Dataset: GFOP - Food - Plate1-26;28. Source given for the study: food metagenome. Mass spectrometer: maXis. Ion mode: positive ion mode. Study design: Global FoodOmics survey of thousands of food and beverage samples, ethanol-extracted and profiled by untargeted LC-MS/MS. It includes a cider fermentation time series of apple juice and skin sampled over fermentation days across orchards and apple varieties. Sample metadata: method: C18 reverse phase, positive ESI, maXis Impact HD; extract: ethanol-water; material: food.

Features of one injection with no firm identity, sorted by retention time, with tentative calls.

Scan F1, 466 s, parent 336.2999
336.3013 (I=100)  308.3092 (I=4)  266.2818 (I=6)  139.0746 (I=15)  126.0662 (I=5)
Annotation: Best ion formula, uncertain: C20H38N3O+. This scan alone may not settle the call.
Assigned peaks: 126.0662 C5H8N3O+; 139.0746 C6H9N3O+•; 336.3013 C20H38N3O+ precursor

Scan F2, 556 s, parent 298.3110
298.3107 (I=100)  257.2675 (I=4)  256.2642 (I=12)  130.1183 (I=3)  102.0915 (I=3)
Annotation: Tentatively Hexadecanoic acid propylamide, CCCCCCCCCCCCCCCC(=O)NCCC or a related isomer (C19H39NO, [M+H]+). Likely class: Fatty Acyls.
Assigned peaks: 102.0915 C5H12NO+; 256.2642 C16H34NO+ loss of C3H6; 298.3107 C19H40NO+ precursor
Candidates for C19H39NO [M+H]+, with the chance of each: 52% Hexadecanoic acid propylamide, CCCCCCCCCCCCCCCC(=O)NCCC; 4% Palmitoylisopropylamide, CCCCCCCCCCCCCCCC(=O)NC(C)C; 44% other

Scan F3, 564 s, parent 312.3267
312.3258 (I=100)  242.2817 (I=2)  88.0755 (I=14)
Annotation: C20H42NO+; most likely C20H41NO as [M+H]+. No structure assigned.
Assigned peaks: 88.0755 C4H10NO+; 312.3258 C20H42NO+ precursor
Candidates for C20H41NO [M+H]+, with the chance of each: 21% N-hexadecylbutanamide, CCCCCCCCCCCCCCCCNC(=O)CCC; 3% N-hexadecyl-2-methylpropanamide, CCCCCCCCCCCCCCCCNC(=O)C(C)C; 76% other

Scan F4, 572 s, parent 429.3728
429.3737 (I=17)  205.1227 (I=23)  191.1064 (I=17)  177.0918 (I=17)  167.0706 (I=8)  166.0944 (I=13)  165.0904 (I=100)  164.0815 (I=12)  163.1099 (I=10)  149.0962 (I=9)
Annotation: Best ion formula, uncertain: C29H49O2+.
Assigned peaks: 149.0962 C10H13O+; 165.0904 C10H13O2+; 177.0918 C11H13O2+; 191.1064 C12H15O2+; 205.1227 C13H17O2+; 429.3737 C29H49O2+ precursor
Candidates, with the chance of each: 30% Cc1c(C)c2c(c(C)c1O)C=CC(C)(CCCC(C)CCCC(C)CCCC(C)C)O2 as [M+H]+; 7% Tocopherylquinone, CC1=C(C)C(=O)C(CCC(C)(O)CCCC(C)CCCC(C)CCCC(C)C)=C(C)C1=O as [M+H-H2O]+; 63% other

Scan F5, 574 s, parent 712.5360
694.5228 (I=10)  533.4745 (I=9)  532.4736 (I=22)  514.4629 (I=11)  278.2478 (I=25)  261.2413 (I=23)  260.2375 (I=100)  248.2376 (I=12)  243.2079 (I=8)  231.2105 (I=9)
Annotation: Tentatively the lipid HexCer 34:3;O3 (C40H73NO9, [M+H]+).
Assigned peaks: 231.2105 C17H27+; 248.2376 C17H30N+; 260.2375 C18H30N+; 278.2478 C18H32NO+; 514.4629 C34H60NO2+; 532.4736 C34H62NO3+; 694.5228 C40H72NO8+ loss of H2O

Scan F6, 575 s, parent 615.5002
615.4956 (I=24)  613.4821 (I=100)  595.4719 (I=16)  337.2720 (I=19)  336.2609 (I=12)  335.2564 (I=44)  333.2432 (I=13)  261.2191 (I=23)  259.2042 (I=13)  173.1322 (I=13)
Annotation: The ion is C39H67O5+.

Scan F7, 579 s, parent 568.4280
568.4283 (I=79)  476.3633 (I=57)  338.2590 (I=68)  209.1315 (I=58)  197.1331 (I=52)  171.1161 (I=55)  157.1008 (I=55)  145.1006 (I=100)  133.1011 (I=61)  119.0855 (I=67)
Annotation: Fragments with one fitting formula: 171.1161 C13H15+, 157.1008 C12H13+, 145.1006 C11H13+, 133.1011 C10H13+, 119.0855 C9H11+. Ranked ion formulas (unconfirmed): C36H59NO2P+, score 0.13.

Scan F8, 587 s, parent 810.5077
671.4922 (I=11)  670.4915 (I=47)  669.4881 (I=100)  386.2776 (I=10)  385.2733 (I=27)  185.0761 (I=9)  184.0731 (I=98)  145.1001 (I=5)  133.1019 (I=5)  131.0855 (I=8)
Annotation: Best ion formula, uncertain: C47H73NO8P+. Likely class: Glycerophospholipids.
Assigned peaks: 131.0855 C10H11+; 133.1019 C10H13+; 145.1001 C11H13+; 184.0731 C5H15NO4P+; 385.2733 C25H37O3+; 669.4881 C45H65O4+

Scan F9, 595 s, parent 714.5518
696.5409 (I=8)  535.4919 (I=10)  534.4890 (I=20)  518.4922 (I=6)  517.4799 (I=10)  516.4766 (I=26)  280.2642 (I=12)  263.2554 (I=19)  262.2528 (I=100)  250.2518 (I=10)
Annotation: Tentatively the lipid HexCer 34:2;O3 (C40H75NO9, [M+H]+).
Assigned peaks: 250.2518 C17H32N+; 262.2528 C18H32N+; 280.2642 C18H34NO+; 516.4766 C34H62NO2+; 518.4922 C34H64NO2+; 534.4890 C34H64NO3+; 696.5409 C40H74NO8+ loss of H2O

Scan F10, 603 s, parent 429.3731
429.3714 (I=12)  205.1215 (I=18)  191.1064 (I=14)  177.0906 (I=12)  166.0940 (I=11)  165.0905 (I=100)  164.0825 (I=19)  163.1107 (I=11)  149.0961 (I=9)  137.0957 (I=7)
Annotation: C29H49O2+; most likely C29H48O2 as [M+H]+. No structure assigned. Likely class: Prenol lipids.
Assigned peaks: 137.0957 C9H13O+; 149.0961 C10H13O+; 163.1107 C11H15O+; 164.0825 C10H12O2+•; 165.0905 C10H13O2+; 177.0906 C11H13O2+; 191.1064 C12H15O2+; 205.1215 C13H17O2+; 429.3714 C29H49O2+ precursor
Candidates for C29H48O2 [M+H]+, with the chance of each: 30% C=C(C)CCCC(C)CCCC(C)CCCC1(C)CCc2c(C)c(O)c(C)c(C)c2O1; 3% C=C(C)C(CCC(C)CCCC(C)C)CCC1(C)CCc2c(C)c(O)c(C)c(C)c2O1; 67% other

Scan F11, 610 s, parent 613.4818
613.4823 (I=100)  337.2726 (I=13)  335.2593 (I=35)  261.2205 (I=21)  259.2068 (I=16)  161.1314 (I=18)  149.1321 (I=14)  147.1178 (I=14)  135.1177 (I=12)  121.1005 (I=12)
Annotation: The ion is C39H65O5+. This scan alone may not settle the call.

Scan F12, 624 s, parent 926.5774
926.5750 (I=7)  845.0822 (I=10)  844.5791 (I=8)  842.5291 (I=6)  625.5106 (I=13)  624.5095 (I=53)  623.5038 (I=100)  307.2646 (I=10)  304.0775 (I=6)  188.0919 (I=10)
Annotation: Tentatively CCC=CCC=CCC=CCC=CCC=CCC=CCCC(=O)OC(COC(=O)CCCCCCCCCCCCCCC)COP(=O)(O)OCCNCC1(O)OCC(O)C(O)C1O or a related isomer (C49H84NO13P, [M+H]+). Likely class: Glycerophospholipids.
Assigned peaks: 188.0919 C8H14NO4+; 623.5038 C41H67O4+; 624.5095 C37H71NO4P+; 926.5750 C49H85NO13P+ precursor
Candidates for C49H84NO13P [M+H]+, with the chance of each: 55% CCC=CCC=CCC=CCC=CCC=CCC=CCCC(=O)OC(COC(=O)CCCCCCCCCCCCCCC)COP(=O)(O)OCCNCC1(O)OCC(O)C(O)C1O; 45% other

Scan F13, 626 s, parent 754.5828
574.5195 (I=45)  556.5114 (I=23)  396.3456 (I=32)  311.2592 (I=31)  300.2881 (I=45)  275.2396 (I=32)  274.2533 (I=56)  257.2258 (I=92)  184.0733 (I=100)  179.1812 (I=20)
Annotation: Mass differences fit C6H12O6 to 574.5195.

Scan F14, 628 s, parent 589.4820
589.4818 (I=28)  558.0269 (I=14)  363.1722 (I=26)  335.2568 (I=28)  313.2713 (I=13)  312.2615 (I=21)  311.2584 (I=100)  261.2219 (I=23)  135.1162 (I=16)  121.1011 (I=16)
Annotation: C37H65O5+; most likely C37H64O5 as [M+H]+. No structure assigned. Likely class: Glycerolipids. This scan alone may not settle the call.
Assigned peaks: 121.1011 C9H13+; 135.1162 C10H15+; 261.2219 C18H29O+; 311.2584 C19H35O3+; 335.2568 C21H35O3+; 589.4818 C37H65O5+ precursor

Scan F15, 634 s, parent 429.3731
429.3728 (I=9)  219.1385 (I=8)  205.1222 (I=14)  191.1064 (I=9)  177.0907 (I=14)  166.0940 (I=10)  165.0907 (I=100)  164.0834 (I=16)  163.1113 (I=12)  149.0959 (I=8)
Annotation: C29H49O2+; most likely C29H48O2 as [M+H]+. No structure assigned. Likely class: Prenol lipids.
Assigned peaks: 149.0959 C10H13O+; 163.1113 C11H15O+; 164.0834 C10H12O2+•; 165.0907 C10H13O2+; 177.0907 C11H13O2+; 191.1064 C12H15O2+; 205.1222 C13H17O2+; 219.1385 C14H19O2+; 429.3728 C29H49O2+ precursor
Candidates for C29H48O2 [M+H]+, with the chance of each: 30% C=C(C)CCCC(C)CCCC(C)CCCC1(C)CCc2c(C)c(O)c(C)c(C)c2O1; 3% C=C(C)C(CCC(C)CCCC(C)C)CCC1(C)CCc2c(C)c(O)c(C)c(C)c2O1; 67% other

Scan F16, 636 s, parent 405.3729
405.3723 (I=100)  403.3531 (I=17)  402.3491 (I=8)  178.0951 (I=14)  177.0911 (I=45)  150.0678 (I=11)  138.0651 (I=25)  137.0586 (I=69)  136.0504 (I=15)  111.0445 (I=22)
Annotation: The ion is C27H49O2+. This scan alone may not settle the call.

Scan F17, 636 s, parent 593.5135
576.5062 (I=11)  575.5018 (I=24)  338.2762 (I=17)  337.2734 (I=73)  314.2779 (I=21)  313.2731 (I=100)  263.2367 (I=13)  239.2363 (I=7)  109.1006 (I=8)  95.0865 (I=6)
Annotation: Best ion formula, uncertain: C37H69O5+.
Assigned peaks: 109.1006 C8H13+; 239.2363 C16H31O+; 263.2367 C18H31O+; 313.2731 C19H37O3+; 337.2734 C21H37O3+; 575.5018 C37H67O4+ loss of H2O

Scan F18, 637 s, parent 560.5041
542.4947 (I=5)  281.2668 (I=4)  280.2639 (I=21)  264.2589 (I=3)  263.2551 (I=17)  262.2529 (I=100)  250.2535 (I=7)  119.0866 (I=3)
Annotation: Tentatively the lipid Cer 36:4;O2 (C36H65NO3, [M+H]+).
Assigned peaks: 250.2535 C17H32N+; 262.2529 C18H32N+; 280.2639 C18H34NO+; 542.4947 C36H64NO2+ loss of H2O

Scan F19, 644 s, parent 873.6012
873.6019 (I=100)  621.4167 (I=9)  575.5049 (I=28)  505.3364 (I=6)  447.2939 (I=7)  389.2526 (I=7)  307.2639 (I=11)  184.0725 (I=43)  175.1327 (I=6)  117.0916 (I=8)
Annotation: Fragments with one fitting formula: 117.0916 C6H13O2+.

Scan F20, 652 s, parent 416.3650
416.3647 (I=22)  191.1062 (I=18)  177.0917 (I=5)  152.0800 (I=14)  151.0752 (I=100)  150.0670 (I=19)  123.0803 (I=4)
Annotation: Ranked ion formulas (unconfirmed): C24H51NO2P+, score 0.10.

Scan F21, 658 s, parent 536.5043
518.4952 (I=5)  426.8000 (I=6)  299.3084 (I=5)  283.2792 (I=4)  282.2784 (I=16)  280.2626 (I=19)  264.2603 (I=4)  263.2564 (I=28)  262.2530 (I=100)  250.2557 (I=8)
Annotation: Tentatively the lipid Cer 34:2;O2 (C34H65NO3, [M+H]+). This ion alone may not settle the call.
Assigned peaks: 262.2530 C18H32N+; 280.2626 C18H34NO+; 282.2784 C18H36NO+; 518.4952 C34H64NO2+ loss of H2O

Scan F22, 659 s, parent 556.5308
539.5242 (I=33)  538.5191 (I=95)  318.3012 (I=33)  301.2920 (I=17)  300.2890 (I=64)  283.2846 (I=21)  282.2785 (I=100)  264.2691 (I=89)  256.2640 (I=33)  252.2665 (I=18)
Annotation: Probably Cer 34:0;O3, C34H69NO4, as [M+H]+.
Assigned peaks: 256.2640 C16H34NO+; 264.2691 C18H34N+; 282.2785 C18H36NO+; 300.2890 C18H38NO2+; 318.3012 C18H40NO3+; 538.5191 C34H68NO3+ loss of H2O

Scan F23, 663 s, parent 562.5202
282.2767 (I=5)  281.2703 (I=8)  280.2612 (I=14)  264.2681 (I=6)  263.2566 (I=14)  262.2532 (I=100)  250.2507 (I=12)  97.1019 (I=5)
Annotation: Probably Cer 36:3;O2, C36H67NO3, as [M+H]+.
Assigned peaks: 97.1019 C7H13+; 262.2532 C18H32N+; 264.2681 C18H34N+

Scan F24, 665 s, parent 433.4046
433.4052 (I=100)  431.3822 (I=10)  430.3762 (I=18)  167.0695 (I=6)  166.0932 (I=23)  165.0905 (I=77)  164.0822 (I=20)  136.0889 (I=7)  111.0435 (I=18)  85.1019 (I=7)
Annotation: Best ion formula, uncertain: C29H53O2+. This scan alone may not settle the call.
Assigned peaks: 85.1019 C6H13+; 111.0435 C6H7O2+; 165.0905 C10H13O2+; 433.4052 C29H53O2+ precursor

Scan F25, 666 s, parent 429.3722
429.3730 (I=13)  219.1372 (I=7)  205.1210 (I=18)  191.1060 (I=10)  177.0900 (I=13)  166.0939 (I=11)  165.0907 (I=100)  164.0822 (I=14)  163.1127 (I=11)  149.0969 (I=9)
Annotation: The ion is C29H49O2+. Likely class: Prenol lipids. This scan alone may not settle the call.
Assigned peaks: 149.0969 C10H13O+; 164.0822 C10H12O2+•; 165.0907 C10H13O2+; 177.0900 C11H13O2+; 191.1060 C12H15O2+; 219.1372 C14H19O2+; 429.3730 C29H49O2+ precursor
Candidates for C29H48O2 [M+H]+, with the chance of each: 23% Cc1c(C)c2c(c(C)c1O)CCC(C)(C=CCC(C)CCCC(C)CCCC(C)C)O2; 77% other

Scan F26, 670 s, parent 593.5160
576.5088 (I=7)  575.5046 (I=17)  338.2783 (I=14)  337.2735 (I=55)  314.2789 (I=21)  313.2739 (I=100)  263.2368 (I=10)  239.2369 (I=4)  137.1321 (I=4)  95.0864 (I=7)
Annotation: Best ion formula, uncertain: C37H69O5+.
Assigned peaks: 95.0864 C7H11+; 137.1321 C10H17+; 239.2369 C16H31O+; 263.2368 C18H31O+; 313.2739 C19H37O3+; 337.2735 C21H37O3+; 575.5046 C37H67O4+ loss of H2O

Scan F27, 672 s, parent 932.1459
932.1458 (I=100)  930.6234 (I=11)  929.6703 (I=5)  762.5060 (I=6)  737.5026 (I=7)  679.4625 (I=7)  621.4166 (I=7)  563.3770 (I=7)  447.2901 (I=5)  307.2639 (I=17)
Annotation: No confident match or formula.

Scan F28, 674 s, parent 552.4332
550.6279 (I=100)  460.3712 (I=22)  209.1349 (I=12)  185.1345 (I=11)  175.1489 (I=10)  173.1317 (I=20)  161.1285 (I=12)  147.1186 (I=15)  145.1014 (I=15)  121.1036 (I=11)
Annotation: Fragments with one fitting formula: 173.1317 C13H17+, 161.1285 C7H17N2O2+, 145.1014 C11H13+.

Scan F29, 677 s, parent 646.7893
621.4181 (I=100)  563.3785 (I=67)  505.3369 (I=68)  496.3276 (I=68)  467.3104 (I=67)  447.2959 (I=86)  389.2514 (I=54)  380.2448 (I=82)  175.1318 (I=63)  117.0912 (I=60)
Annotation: Fragments with one fitting formula: 117.0912 C6H13O2+.

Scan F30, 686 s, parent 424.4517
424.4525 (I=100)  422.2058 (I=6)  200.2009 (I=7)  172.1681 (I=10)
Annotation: Best ion formula, uncertain: C28H58NO+.
